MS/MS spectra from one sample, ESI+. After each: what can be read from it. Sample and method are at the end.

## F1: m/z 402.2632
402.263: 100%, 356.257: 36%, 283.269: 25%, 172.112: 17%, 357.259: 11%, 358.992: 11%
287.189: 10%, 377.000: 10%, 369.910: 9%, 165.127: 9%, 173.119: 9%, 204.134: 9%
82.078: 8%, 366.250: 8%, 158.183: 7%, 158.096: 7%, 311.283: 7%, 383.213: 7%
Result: Tentative composition C24H36NO4+. Observed at 275 s.

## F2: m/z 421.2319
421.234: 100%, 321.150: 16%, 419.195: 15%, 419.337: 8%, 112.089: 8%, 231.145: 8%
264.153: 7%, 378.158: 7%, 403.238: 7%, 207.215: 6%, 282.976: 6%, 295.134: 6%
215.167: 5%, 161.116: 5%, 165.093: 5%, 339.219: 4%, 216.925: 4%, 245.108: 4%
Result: Ion formula C18H39NaO7P+; adduct and structure open. A better scan would help confirm this. Observed at 276 s.

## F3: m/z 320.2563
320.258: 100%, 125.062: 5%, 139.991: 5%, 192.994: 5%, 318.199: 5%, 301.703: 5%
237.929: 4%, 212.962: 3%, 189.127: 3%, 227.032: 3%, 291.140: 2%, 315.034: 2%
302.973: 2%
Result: Tentative composition C20H34NO2+. A better scan would help confirm this. Observed at 277 s.

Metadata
Organism or sample type: Homo sapiens
MS platform: maXis
Preparation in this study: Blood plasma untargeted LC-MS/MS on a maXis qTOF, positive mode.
Material: blood plasma
Time: 480 min after dosing
Treatment: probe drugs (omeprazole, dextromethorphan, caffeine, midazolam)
Method: LC-MS/MS positive mode maXis
Clinical group: after antibiotics
Data set: INN - Drug Metabolism Blood
MassIVE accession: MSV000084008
